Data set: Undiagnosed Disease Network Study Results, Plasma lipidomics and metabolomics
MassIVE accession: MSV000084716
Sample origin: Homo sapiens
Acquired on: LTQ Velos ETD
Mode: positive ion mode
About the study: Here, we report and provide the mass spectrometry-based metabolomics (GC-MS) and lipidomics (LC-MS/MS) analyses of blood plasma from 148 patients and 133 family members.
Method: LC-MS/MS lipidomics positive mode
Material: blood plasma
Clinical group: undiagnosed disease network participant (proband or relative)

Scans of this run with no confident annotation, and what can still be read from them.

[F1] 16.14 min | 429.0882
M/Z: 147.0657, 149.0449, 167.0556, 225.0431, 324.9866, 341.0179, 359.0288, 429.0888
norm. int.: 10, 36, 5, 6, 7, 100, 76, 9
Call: Likely siloxane background ion.

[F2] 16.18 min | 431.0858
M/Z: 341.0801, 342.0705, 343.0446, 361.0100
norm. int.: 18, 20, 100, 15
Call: Likely inorganic or metal-containing ion. This scan alone may not settle the call.

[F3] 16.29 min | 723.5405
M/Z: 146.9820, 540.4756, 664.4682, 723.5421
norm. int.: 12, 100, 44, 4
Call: A weak lead: SM 34:2;O2, C39H77N2O6P, [M+Na]+.
Peaks: 146.9820: C2H5NaO4P+; 664.4682: C36H68NNaO6P+ loss of C3H9N; 723.5421: C39H77N2NaO6P+ precursor

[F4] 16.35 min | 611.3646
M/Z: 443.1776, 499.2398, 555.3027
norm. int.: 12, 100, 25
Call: Best ion formula, uncertain: C40H52O3P+.
Candidates for C40H51O3P [M+H]+, with the chance of each: CC(C)(C)c1ccc(OP(Oc2ccc(-c3ccccc3)cc2)Oc2ccc(C(C)(C)C)cc2C(C)(C)C)c(C(C)(C)C)c1 (in silico) (10%); none of these (90%)
Peaks: 443.1776: C28H28O3P+ loss of C12H24; 499.2398: C32H36O3P+ loss of C8H16; 555.3027: C36H44O3P+ loss of C4H8

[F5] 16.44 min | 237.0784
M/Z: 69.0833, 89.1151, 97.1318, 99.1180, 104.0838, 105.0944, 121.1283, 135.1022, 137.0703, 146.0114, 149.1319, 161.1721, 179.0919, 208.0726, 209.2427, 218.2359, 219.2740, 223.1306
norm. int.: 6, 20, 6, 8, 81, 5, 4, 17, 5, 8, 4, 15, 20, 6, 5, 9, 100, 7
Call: Best ion formula, uncertain: C12H14ClN2O+. This scan alone may not settle the call. Some main peaks are unassigned, so the spectrum may be mixed.

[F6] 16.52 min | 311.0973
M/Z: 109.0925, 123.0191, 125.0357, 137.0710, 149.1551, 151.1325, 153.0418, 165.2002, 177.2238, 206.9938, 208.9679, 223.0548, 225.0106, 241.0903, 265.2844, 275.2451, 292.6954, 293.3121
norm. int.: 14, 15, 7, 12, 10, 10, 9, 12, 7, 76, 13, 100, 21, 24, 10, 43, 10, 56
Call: Likely siloxane background ion. This scan alone may not settle the call.

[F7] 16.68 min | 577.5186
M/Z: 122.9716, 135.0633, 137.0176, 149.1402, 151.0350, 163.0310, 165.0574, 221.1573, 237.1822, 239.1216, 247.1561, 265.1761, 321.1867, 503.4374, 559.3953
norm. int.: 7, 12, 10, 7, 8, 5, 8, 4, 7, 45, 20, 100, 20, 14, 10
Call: The ion is C37H69O4+. This scan alone may not settle the call. Some main peaks are unassigned, so the spectrum may be mixed.

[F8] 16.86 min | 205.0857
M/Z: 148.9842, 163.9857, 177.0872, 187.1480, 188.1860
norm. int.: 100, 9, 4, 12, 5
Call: The ion is C12H13O3+. This scan alone may not settle the call. Some main peaks are unassigned, so the spectrum may be mixed.

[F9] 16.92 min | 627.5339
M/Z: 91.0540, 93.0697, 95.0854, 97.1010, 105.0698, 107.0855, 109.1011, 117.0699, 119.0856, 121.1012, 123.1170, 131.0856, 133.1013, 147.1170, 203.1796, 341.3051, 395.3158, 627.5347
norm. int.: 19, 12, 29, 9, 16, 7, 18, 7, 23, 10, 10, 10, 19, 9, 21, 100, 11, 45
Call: Best ion formula, uncertain: C41H71O4+.
Peaks: 91.0540: C7H7+; 93.0697: C7H9+; 95.0854: C7H11+; 97.1010: C7H13+; 105.0698: C8H9+; 107.0855: C8H11+; 109.1011: C8H13+; 117.0699: C9H9+; 119.0856: C9H11+; 121.1012: C9H13+; 123.1170: C9H15+; 131.0856: C10H11+; 133.1013: C10H13+; 147.1170: C11H15+; 203.1796: C15H23+; 341.3051: C21H41O3+; 395.3158: C24H43O4+; 627.5347: C41H71O4+ precursor

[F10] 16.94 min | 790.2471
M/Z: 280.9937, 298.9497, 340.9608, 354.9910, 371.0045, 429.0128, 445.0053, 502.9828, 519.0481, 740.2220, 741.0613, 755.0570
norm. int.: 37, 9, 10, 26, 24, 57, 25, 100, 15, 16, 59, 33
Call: Likely siloxane background ion. This scan alone may not settle the call.

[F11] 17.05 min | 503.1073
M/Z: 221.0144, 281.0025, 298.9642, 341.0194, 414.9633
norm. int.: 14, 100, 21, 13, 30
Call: Likely siloxane background ion. This scan alone may not settle the call.

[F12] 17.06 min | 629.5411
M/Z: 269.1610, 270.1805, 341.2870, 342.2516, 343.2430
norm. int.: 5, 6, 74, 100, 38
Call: Best ion formula, uncertain: C41H71O4+. What was isolated is the M+2 isotope of that ion.

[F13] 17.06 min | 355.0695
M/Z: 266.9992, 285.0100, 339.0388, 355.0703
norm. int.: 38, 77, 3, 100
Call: Likely siloxane background ion.

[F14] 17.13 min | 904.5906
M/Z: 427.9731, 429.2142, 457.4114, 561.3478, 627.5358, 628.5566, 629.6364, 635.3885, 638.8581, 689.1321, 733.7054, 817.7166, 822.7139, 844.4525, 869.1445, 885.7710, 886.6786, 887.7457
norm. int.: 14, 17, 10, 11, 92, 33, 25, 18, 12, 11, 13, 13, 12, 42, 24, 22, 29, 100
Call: Best ion formula, uncertain: C47H87NO13P+.

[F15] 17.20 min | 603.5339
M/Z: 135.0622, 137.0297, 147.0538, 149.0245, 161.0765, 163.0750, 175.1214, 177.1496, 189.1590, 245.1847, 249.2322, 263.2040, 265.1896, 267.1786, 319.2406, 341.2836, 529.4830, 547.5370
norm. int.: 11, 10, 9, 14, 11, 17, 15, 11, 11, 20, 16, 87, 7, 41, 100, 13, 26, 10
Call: Best ion formula, uncertain: C39H71O4+. Some main peaks are unassigned, so the spectrum may be mixed.
